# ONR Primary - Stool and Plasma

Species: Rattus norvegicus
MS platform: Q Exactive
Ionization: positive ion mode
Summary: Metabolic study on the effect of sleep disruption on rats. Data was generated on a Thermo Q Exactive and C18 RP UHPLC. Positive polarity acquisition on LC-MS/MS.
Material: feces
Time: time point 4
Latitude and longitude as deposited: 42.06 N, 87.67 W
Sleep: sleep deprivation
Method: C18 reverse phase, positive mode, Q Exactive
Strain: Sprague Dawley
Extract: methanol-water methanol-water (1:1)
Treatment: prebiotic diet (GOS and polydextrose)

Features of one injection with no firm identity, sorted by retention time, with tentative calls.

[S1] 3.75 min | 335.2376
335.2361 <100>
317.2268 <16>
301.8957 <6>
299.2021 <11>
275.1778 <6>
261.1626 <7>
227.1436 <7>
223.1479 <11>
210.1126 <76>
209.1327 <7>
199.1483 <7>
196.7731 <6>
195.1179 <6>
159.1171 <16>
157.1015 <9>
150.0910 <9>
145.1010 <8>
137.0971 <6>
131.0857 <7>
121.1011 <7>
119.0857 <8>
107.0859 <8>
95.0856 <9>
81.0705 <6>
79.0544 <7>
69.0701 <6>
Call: Best ion formula, uncertain: C24H31O+. This scan alone may not settle the call.

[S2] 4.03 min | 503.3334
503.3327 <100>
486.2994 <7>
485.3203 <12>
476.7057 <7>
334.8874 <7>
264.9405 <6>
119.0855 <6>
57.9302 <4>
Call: Best ion formula, uncertain: C28H48NaO6+. This scan alone may not settle the call.

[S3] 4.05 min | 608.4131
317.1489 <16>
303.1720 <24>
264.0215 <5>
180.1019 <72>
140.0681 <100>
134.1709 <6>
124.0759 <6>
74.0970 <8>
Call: Fragments with one fitting formula: 124.0759 C7H10NO+, 74.0970 C4H12N+. No formula scored well. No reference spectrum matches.

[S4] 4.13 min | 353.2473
353.2483 <100> <precursor>
335.2361 <19>
317.2262 <7> <C24H29+ (2 H2O lost)>
253.1588 <5> <C18H21O+ (C6H12O lost)>
252.1878 <8> <C19H24+•>
239.1800 <6> <C18H23+ (C6H10O2 lost)>
225.1651 <9> <C17H21+ (C7H12O2 lost)>
223.1494 <5> <C17H19+ (C7H14O2 lost)>
211.1477 <17> <C16H19+ (C8H14O2 lost)>
209.1320 <5> <C16H17+ (C8H16O2 lost)>
199.1486 <5> <C15H19+ (C9H14O2 lost)>
197.1328 <10> <C15H17+ (C9H16O2 lost)>
185.1329 <9> <C14H17+ (C10H16O2 lost)>
183.1170 <6> <C14H15+ (C10H18O2 lost)>
161.1331 <6> <C12H17+ (C12H16O2 lost)>
159.1173 <16> <C12H15+ (C12H18O2 lost)>
157.1016 <18> <C12H13+ (C12H20O2 lost)>
145.1019 <10> <C11H13+>
143.0856 <5> <C11H11+>
133.1013 <5> <C10H13+>
131.0861 <8> <C10H11+>
125.0963 <5> <C8H13O+>
121.1015 <6> <C9H13+>
107.0861 <8> <C8H11+>
105.0702 <6> <C8H9+>
95.0863 <9> <C7H11+>
93.0705 <10> <C7H9+>
81.0706 <9> <C6H9+>
Call: Composition C24H33O2+; not identified further. Class: Steroids and steroid derivatives. Estimated probability 0.99.

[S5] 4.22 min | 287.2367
287.2375 <36> <precursor>
270.1175 <8>
269.2254 <17>
269.1937 <11>
269.1145 <100>
243.2107 <9> <C18H27+ (C2H4O lost)>
242.2473 <10>
209.0614 <5>
177.1286 <5> <C12H17O+ (C8H14 lost)>
173.1328 <10> <C13H17+ (C7H14O lost)>
161.1328 <19> <C12H17+ (C8H14O lost)>
159.1169 <9> <C12H15+ (C8H16O lost)>
149.1338 <6>
147.1172 <17> <C11H15+ (C9H16O lost)>
145.1011 <7> <C11H13+ (C9H18O lost)>
135.1172 <10> <C10H15+ (C10H16O lost)>
133.1013 <15> <C10H13+ (C10H18O lost)>
131.0856 <12> <C10H11+ (C10H20O lost)>
121.1010 <9> <C9H13+ (C11H18O lost)>
119.0859 <6> <C9H11+ (C11H20O lost)>
109.1012 <14> <C8H13+ (C12H18O lost)>
107.0862 <14> <C8H11+ (C12H20O lost)>
105.0702 <12> <C8H9+ (C12H22O lost)>
95.0861 <13> <C7H11+ (C13H20O lost)>
93.0704 <14> <C7H9+ (C13H22O lost)>
81.0705 <14> <C6H9+>
67.0548 <6> <C5H7+>
56.9656 <5>
Call: Composition C20H31O+; not identified further. Estimated probability 1.00.

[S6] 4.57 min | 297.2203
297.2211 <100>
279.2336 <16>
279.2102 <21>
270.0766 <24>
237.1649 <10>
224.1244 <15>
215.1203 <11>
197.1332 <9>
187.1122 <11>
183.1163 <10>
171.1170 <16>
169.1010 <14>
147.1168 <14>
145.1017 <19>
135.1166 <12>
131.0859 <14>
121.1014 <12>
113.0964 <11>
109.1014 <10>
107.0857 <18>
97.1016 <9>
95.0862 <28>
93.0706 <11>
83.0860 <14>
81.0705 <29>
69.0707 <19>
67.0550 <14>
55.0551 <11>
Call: Precursor loses H2O to 279.2102. Fragments with one fitting formula: 171.1170 C13H15+, 169.1010 C13H13+, 147.1168 C11H15+, 145.1017 C11H13+, 135.1166 C10H15+, 131.0859 C10H11+, 121.1014 C9H13+, 113.0964 C7H13O+, 109.1014 C8H13+, 107.0857 C8H11+, 97.1016 C7H13+, 95.0862 C7H11+, 93.0706 C7H9+, 83.0860 C6H11+, 81.0705 C6H9+, 67.0550 C5H7+. No formula scored well. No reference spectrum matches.

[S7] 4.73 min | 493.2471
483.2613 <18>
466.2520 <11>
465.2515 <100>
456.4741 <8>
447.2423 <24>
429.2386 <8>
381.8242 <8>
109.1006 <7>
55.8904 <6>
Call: Precursor loses CH2O2 to 447.2423. Tentative formulas, best first: C26H38ClN2O5+ 0.08. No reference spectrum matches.

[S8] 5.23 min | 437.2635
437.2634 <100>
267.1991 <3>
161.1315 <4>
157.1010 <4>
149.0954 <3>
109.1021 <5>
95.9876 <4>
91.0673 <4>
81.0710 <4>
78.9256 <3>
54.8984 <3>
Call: Best ion formula, uncertain: C23H37N2O6+. This scan alone may not settle the call.

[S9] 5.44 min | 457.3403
457.3410 <95> <precursor>
440.3347 <19>
439.3315 <100> <C28H43N2O2+ (H2O lost)>
415.2774 <4>
185.1317 <3>
159.1167 <4> <C12H15+>
149.0969 <4>
135.1170 <5> <C10H15+>
123.0918 <4>
121.1018 <3>
109.1013 <5> <C8H13+>
95.0862 <4>
93.0708 <4>
91.9024 <3>
Call: Ion C28H45N2O3+, likely [M+H]+ of C28H44N2O3; structure open. Estimated probability 0.88.

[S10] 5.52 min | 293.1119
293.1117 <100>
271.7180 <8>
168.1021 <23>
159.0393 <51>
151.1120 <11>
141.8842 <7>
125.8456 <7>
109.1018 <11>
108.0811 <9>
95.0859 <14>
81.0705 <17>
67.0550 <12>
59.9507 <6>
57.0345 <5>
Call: Fragments with one fitting formula: 151.1120 C10H15O+, 109.1018 C8H13+, 108.0811 C7H10N+, 95.0859 C7H11+, 81.0705 C6H9+. No formula scored well. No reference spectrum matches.

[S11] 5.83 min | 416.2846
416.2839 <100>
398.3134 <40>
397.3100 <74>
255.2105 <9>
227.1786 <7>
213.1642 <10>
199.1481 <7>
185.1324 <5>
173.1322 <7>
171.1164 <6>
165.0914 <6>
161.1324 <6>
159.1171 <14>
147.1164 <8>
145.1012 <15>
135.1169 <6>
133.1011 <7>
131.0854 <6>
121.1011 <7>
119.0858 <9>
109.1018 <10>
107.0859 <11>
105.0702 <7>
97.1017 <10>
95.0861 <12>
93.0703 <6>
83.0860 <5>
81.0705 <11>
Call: Composition C24H40NaO4+; not identified further. Class: Steroids and steroid derivatives. What was isolated is the M+1 isotope of that ion. Estimated probability 0.98.

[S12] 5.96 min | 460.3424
460.3434 <78> <precursor>
443.3369 <14>
442.3313 <100> <C28H44NO3+ (H2O lost)>
425.3067 <9> <C28H41O3+ (H2O + NH3 lost)>
424.3241 <10>
161.1323 <6> <C12H17+>
107.0859 <8> <C8H11+>
95.0857 <8> <C7H11+>
88.9463 <5>
74.0389 <5>
69.0748 <5>
62.9854 <4>
61.9158 <4>
Call: Ion C28H46NO4+, likely [M+H]+ of C28H45NO4; structure open. Estimated probability 0.80.

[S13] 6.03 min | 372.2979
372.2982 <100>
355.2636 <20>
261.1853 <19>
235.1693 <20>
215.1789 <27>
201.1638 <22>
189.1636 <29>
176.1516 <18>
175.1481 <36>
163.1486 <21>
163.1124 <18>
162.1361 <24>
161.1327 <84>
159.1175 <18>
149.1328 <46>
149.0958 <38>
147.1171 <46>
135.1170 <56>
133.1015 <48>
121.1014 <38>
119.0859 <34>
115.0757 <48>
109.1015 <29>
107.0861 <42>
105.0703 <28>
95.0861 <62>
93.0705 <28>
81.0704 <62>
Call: Fragments with one fitting formula: 163.1486 C12H19+, 163.1124 C11H15O+, 161.1327 C12H17+, 159.1175 C12H15+, 149.1328 C11H17+, 147.1171 C11H15+, 135.1170 C10H15+, 133.1015 C10H13+, 121.1014 C9H13+, 119.0859 C9H11+, 115.0757 C6H11O2+, 109.1015 C8H13+, 107.0861 C8H11+, 105.0703 C8H9+, 95.0861 C7H11+, 93.0705 C7H9+, 81.0704 C6H9+. No formula scored well. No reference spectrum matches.

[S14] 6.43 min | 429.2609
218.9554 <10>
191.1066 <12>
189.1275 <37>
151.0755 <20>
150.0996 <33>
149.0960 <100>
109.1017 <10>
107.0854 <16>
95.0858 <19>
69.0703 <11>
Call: Fragments with one fitting formula: 109.1017 C8H13+, 107.0854 C8H11+, 95.0858 C7H11+, 69.0703 C5H9+. No formula scored well. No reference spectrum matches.

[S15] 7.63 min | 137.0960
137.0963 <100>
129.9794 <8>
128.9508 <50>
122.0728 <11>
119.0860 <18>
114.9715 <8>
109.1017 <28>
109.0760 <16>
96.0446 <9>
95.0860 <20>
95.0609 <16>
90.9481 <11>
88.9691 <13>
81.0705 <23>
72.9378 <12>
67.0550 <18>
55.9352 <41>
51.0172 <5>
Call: Composition C9H13O+; not identified further.
